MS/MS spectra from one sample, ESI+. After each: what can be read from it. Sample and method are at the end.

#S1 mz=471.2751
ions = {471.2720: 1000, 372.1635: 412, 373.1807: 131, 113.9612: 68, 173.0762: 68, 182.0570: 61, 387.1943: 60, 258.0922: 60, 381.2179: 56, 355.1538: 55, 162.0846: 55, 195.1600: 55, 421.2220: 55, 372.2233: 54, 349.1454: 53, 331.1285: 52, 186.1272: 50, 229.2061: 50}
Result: Best ion formula, uncertain: C21H44O9P+. A better scan would help confirm this. Observed at 5.8 min.

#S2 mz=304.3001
ions = {212.2375: (1000, "C14H30N+ loss of C7H8"), 304.3001: (481, "C21H38N+ (precursor)"), 213.2301: 95, 302.0270: 55, 134.0889: 49, 95.0883: 44, 201.1640: 41, 229.1077: 40, 302.2207: 39, 247.1564: 39, 267.2326: 39, 239.9180: 38, 259.2186: 36, 187.1183: 36, 200.0432: 35, 163.1050: 31, 219.0972: 31, 201.0879: 30}
Result: [M]+ of C21H38N; a weak lead is Benzododecinium, CCCCCCCCCCCC[N+](C)(C)Cc1ccccc1 or something close to it. Confidence 0.55. Observed at 5.9 min.
Possible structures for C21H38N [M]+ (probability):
  Benzododecinium, CCCCCCCCCCCC[N+](C)(C)Cc1ccccc1, p=55%
  benzyl-decyl-diethylazanium, CCCCCCCCCC[N+](CC)(CC)Cc1ccccc1, p=3%
  something else, p=42%

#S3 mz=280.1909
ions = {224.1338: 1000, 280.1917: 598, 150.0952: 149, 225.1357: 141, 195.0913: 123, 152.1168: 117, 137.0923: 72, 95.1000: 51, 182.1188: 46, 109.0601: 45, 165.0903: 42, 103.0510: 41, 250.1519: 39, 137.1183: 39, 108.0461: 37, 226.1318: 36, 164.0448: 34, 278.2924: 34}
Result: Composition C16H26NO3+; not identified further. Much of the strong signal is not assigned to this ion. Observed at 6.0 min.

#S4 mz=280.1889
ions = {224.1273: (1000, "C12H18NO3+ loss of C4H8"), 280.1919: (590, "C16H26NO3+ (precursor)"), 225.1331: 125, 194.0727: 97, 195.0806: 76, 226.1369: 46, 136.1075: 40, 198.9593: 38, 151.1086: 35, 107.0819: 34, 198.8490: 31, 110.0984: 30, 165.1048: 29, 152.1095: 29, 224.0792: 29, 278.2880: 28, 168.0782: 26, 163.1160: 26}
Result: C16H26NO3+; most likely C16H25NO3 as [M+H]+. No structure assigned. Confidence 0.82. Observed at 6.0 min.
Possible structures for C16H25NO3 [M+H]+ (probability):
  Axomadol, COc1cccc(C2(O)CC(O)CCC2CN(C)C)c1, p=43%
  something else, p=57%

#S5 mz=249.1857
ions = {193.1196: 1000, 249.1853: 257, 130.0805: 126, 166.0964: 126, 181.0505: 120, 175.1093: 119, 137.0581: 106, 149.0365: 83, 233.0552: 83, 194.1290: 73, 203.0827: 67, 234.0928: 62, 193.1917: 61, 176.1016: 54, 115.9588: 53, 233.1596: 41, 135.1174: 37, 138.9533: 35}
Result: Best ion formula, uncertain: C16H25O2+. A better scan would help confirm this. Much of the strong signal is not assigned to this ion. Observed at 6.1 min.

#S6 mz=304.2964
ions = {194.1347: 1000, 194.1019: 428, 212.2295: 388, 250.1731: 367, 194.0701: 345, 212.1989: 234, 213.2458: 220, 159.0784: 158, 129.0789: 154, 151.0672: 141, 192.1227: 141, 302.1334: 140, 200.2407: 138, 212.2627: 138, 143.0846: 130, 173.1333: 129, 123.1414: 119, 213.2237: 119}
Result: No formula scored well. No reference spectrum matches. Observed at 6.1 min.

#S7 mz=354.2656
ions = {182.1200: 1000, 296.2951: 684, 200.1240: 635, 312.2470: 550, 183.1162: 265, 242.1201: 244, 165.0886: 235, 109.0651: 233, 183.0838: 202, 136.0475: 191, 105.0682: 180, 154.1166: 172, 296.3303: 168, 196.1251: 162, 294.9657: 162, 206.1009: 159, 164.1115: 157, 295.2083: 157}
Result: Best ion formula, uncertain: C20H36NO4+. A better scan would help confirm this. Much of the strong signal is not assigned to this ion. Observed at 6.1 min.

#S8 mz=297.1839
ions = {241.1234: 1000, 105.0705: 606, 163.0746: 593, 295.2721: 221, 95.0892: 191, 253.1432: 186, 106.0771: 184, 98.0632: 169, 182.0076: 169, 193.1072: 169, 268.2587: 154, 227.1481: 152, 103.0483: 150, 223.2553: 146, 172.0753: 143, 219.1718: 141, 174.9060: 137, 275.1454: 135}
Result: C20H25O2+; most likely C20H24O2 as [M+H]+. No structure assigned. Observed at 6.2 min.

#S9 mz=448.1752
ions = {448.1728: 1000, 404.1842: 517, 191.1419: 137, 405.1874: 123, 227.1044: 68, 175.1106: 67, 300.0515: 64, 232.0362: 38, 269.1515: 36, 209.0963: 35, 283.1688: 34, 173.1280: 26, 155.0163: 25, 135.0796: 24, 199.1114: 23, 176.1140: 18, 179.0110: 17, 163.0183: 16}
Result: Neutral losses: CO2 to 404.1842. Ranked ion formulas (unconfirmed): C18H30N3O8S+ (score 0.08, explains 83%). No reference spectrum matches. Observed at 6.6 min.

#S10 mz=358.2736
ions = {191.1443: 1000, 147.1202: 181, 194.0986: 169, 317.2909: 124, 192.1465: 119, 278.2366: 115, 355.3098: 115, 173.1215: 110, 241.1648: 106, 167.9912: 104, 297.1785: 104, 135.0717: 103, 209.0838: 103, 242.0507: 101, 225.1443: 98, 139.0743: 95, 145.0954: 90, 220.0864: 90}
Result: Best ion formula, uncertain: C23H36NO2+. Much of the strong signal is not assigned to this ion. Observed at 6.9 min.

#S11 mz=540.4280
ions = {340.3240: (1000, "C21H42NO2+"), 283.2679: 483, 341.3277: 304, 123.1161: (192, "C9H15+"), 102.0914: (130, "C5H12NO+"), 284.2662: 80, 366.3574: 60, 366.3181: 59, 342.3152: 51, 300.2967: 40, 124.1149: 37, 285.2517: 32, 340.3968: 32, 284.2332: 30, 367.3460: 27, 422.3953: 25, 342.3463: 24, 341.1855: 23}
Result: C31H58NO6+; most likely C31H57NO6 as [M+H]+. No structure assigned. Confidence 0.78. Observed at 6.9 min.
Possible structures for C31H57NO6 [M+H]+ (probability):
  CCCCCCCCCCCCCCCC(=O)OCCN1C(C)(C)CC(OC(=O)CCC(=O)O)CC1(C)C (in silico), p=23%
  something else, p=77%

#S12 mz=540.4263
ions = {340.3214: (1000, "C21H42NO2+"), 283.2588: 380, 341.3290: 205, 123.1160: (131, "C9H15+"), 366.3356: (75, "C23H44NO2+"), 102.0945: 68, 284.2594: 64, 300.2876: (57, "C18H38NO2+"), 103.1015: 31, 285.2596: 26, 342.3204: 25, 410.3115: 23, 151.0813: 23, 128.1053: 22, 409.3213: 20, 208.0415: 20, 298.2764: 18, 355.2083: 17}
Result: C31H58NO6+; most likely C31H57NO6 as [M+H]+. No structure assigned. Likely class: Fatty Acyls. Confidence 0.80. Observed at 6.9 min.
Possible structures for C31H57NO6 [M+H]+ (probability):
  CCCCCCCCCCCCCCCC(=O)OCCN1C(C)(C)CC(OC(=O)CCC(=O)O)CC1(C)C (in silico), p=23%
  something else, p=77%

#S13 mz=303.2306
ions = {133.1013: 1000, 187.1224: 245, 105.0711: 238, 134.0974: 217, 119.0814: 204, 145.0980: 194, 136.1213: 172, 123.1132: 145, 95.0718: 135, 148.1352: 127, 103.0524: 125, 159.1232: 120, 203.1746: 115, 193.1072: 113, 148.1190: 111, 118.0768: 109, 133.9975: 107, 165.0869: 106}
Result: Composition C20H31O2+; not identified further. Much of the strong signal is not assigned to this ion. Observed at 7.0 min.

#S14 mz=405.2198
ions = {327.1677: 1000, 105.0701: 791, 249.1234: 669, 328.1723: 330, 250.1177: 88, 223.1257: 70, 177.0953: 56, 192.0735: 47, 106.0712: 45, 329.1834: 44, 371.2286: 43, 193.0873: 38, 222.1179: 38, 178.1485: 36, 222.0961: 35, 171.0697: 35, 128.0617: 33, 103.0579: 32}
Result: Best ion formula, uncertain: C30H29O+. A better scan would help confirm this. Much of the strong signal is not assigned to this ion. Observed at 7.2 min.

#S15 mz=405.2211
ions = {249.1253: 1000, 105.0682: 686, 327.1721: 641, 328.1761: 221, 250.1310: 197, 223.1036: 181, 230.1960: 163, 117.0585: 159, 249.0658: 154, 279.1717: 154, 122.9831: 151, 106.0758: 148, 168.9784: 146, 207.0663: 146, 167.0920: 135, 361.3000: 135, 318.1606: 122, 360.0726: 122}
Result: Best ion formula, uncertain: C30H29O+. A better scan would help confirm this. Much of the strong signal is not assigned to this ion. Observed at 7.2 min.

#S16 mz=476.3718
ions = {151.0744: (1000, "C9H11O2+"), 361.3123: (108, "C24H41O2+"), 152.0789: 100, 173.1345: 82, 116.0680: 57, 362.3101: 48, 185.1364: 35, 95.0908: 32, 139.0735: 30, 163.0771: 24, 345.2960: 24, 186.1374: 22, 123.0788: 21, 327.2404: 21, 346.2973: 19, 111.1148: 18, 444.2559: 18, 121.0640: 18}
Result: Best ion formula, uncertain: C29H50NO4+. Confidence 0.60. Observed at 7.3 min.

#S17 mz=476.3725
ions = {151.0748: (1000, "C9H11O2+"), 361.3125: (271, "C24H41O2+"), 458.1710: 113, 152.0779: 106, 191.1427: (79, "C13H19O+"), 277.1457: (74, "C16H21O4+"), 235.0998: 74, 173.1305: 71, 292.1793: 57, 278.1722: 56, 177.0821: 56, 139.0657: 53, 100.1163: 51, 214.1740: 51, 402.1194: 50, 116.0702: (47, "C5H10NO2+"), 239.1358: 45, 347.2994: 45}
Result: Best ion formula, uncertain: C29H50NO4+. Confidence 0.63. Observed at 7.3 min.

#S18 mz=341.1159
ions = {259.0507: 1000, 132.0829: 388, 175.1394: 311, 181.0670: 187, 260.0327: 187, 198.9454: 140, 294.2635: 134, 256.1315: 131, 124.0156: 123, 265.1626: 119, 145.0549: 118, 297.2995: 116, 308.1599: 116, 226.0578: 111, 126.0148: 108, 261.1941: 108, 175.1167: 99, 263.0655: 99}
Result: Best ion formula, uncertain: C19H21N2S2+. A better scan would help confirm this. Observed at 7.5 min.

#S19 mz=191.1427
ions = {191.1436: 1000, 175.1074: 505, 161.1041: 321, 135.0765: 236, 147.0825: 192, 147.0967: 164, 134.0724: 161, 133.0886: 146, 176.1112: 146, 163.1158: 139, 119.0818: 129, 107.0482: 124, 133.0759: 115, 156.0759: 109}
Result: Best ion formula, uncertain: C13H19O+. Much of the strong signal is not assigned to this ion. Observed at 7.7 min.

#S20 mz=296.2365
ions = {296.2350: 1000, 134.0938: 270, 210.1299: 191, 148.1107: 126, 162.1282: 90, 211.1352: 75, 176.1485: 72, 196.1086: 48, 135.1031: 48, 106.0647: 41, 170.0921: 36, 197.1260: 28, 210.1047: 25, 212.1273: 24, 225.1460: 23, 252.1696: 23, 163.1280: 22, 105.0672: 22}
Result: Best ion formula, uncertain: C21H30N+. A better scan would help confirm this. Observed at 8.0 min.

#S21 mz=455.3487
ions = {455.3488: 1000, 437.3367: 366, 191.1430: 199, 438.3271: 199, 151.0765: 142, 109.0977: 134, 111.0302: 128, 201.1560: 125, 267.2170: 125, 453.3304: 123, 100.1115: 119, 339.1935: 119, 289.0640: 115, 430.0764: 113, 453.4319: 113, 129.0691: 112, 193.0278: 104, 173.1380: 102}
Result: Neutral losses: H2O to 437.3367. By mass alone: 100.1115 C6H14N+. No formula scored well. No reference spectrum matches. Observed at 8.0 min.

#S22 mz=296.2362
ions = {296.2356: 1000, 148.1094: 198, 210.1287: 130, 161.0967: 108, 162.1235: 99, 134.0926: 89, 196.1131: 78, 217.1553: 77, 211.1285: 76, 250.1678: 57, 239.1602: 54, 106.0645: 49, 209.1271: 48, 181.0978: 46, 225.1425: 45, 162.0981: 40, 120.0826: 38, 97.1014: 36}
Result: Composition C21H30N+; not identified further. A better scan would help confirm this. Observed at 8.0 min.

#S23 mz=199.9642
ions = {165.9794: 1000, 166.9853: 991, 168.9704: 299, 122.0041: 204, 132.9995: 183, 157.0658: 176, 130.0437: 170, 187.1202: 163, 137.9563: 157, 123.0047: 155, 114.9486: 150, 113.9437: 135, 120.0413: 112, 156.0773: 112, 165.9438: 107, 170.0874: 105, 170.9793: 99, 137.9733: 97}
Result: Composition C7H6NS3+; not identified further. A better scan would help confirm this. Observed at 8.1 min.

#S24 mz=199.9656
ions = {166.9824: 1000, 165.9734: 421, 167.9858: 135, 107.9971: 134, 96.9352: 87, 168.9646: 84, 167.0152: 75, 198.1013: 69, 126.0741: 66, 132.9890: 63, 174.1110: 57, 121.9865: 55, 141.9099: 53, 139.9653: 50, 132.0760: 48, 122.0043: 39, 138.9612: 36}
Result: Best ion formula, uncertain: C7H6NS3+. The call may need more than this one scan. Much of the strong signal is not assigned to this ion. Observed at 8.1 min.

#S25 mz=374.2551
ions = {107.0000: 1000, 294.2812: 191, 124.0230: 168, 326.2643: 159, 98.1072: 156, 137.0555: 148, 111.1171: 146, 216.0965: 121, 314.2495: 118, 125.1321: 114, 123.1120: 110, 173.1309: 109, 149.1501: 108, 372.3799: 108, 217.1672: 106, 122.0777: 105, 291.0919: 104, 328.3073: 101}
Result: By mass alone: 125.1321 C9H17+, 111.1171 C8H15+. No formula scored well. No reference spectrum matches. Observed at 8.1 min.

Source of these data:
Source: Trachymyrmex septentrionalis fungus garden (with Leucoagaricus fungus)
MS platform: maXis
Latitude and longitude as deposited: 34.39 N, 79.00 W
Extract: dichloromethane-methanol 2:1
Health: healthy
Method: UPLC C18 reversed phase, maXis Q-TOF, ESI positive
Material: fungus garden
Setting: North Carolina (colony collection site)
Project: Fungus-growing T. septentrionalis Gardens Extracts LC-MS/MS
